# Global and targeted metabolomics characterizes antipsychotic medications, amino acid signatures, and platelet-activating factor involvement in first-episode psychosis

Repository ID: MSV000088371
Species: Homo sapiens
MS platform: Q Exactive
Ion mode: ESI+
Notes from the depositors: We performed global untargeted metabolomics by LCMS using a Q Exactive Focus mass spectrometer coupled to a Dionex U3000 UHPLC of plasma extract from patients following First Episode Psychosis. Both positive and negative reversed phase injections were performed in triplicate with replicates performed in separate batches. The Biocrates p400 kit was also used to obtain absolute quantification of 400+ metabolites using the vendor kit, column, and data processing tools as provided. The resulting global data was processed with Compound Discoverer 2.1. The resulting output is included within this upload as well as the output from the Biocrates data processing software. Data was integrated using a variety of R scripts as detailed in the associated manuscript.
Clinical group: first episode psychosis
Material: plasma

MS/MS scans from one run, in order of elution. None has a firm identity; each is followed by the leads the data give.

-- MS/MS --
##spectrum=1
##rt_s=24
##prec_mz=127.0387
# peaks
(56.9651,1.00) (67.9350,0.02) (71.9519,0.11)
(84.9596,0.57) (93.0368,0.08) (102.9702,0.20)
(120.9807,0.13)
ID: Best ion formula, uncertain: C6H7O3+. This spectrum alone may not be enough to confirm it. Some main peaks are unassigned, so the spectrum may be mixed.

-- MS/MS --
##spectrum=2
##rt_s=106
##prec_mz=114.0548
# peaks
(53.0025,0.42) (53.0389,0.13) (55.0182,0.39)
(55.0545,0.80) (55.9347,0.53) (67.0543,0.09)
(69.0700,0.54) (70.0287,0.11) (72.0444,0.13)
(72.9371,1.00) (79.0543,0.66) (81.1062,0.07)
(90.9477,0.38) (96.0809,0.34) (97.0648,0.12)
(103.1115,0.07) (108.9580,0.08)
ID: Precursor loses C2H2O to 72.0444. Assigned ions: 55.0545 C4H7+, 55.0182 C3H3O+, 53.0025 C3HO+. Best ion formula, uncertain: C5H8NO2+.

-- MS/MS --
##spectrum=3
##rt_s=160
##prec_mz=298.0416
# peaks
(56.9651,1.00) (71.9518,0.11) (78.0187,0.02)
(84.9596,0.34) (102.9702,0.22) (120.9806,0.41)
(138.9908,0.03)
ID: Likely inorganic or metal-containing ion. (p = 0.80)

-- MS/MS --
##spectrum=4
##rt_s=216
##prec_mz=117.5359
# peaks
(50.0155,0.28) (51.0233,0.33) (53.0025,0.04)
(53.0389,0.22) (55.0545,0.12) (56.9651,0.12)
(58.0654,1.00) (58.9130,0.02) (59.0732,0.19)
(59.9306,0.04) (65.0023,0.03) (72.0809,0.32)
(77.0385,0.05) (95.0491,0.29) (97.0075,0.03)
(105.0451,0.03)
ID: No annotation.

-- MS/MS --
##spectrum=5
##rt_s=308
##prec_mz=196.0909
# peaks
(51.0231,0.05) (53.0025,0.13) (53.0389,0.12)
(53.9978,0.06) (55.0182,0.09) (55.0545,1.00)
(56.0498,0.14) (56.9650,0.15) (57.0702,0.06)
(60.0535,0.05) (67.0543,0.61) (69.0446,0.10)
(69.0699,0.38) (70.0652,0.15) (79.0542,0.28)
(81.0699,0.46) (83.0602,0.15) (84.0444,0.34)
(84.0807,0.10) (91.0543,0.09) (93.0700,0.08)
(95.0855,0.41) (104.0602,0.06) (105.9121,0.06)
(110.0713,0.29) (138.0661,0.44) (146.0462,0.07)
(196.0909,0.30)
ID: Low-mass fragments fit 95.0855 C7H11+, 81.0699 C6H9+, 69.0699 C5H9+, 67.0543 C5H7+, 55.0545 C4H7+.

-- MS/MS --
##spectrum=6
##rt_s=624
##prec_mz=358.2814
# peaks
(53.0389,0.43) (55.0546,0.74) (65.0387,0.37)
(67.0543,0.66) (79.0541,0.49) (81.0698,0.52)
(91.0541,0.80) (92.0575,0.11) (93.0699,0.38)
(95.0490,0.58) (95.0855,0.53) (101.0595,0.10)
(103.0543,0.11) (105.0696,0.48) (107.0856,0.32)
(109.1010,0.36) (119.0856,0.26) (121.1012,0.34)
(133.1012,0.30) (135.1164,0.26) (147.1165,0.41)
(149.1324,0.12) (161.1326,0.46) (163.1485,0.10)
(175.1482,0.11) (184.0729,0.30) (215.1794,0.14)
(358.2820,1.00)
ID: Low-mass fragments fit 95.0855 C7H11+, 95.0490 C6H7O+, 91.0541 C7H7+, 67.0543 C5H7+, 55.0546 C4H7+. Commonly read as 91.0541 (benzyl or tropylium), though other structures fit.

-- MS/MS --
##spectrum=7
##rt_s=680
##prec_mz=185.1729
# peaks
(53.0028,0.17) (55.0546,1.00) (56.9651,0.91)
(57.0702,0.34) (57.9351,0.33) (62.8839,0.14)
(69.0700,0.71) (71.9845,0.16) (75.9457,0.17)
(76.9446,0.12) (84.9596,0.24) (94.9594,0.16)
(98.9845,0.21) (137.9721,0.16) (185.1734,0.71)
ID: Best ion formula, uncertain: C11H22NO+. The selected precursor is its M+1 isotope peak.

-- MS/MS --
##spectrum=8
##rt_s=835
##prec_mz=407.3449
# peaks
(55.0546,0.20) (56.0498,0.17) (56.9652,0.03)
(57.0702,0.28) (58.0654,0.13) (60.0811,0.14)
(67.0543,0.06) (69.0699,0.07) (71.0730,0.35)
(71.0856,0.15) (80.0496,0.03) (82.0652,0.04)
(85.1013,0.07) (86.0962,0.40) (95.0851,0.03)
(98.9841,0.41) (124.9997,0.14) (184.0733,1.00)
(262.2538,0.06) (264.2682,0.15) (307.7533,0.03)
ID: Low-mass fragments fit 86.0962 C5H12N+, 71.0856 C5H11+, 57.0702 C4H9+, 56.0498 C3H6N+, 55.0546 C4H7+.

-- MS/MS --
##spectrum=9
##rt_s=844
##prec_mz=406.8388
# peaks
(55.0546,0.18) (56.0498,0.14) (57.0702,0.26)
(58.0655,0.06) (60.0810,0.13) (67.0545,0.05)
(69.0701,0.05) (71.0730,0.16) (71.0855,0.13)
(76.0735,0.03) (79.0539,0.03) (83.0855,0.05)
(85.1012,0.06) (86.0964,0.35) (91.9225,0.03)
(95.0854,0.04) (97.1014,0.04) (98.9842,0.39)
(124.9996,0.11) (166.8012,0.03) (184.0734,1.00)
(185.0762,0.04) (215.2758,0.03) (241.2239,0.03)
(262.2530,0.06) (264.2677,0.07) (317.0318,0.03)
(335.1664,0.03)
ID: Low-mass fragments fit 86.0964 C5H12N+, 71.0855 C5H11+, 57.0702 C4H9+, 56.0498 C3H6N+, 55.0546 C4H7+.

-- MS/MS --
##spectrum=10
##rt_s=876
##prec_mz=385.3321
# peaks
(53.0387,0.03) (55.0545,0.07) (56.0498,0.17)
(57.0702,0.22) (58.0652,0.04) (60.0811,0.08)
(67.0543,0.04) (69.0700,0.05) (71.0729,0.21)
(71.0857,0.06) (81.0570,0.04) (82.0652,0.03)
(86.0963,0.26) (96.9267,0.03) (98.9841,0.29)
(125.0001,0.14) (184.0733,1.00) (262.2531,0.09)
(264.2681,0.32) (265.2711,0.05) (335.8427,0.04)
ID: Low-mass fragments fit 86.0963 C5H12N+, 60.0811 C3H10N+, 57.0702 C4H9+, 56.0498 C3H6N+, 55.0545 C4H7+.
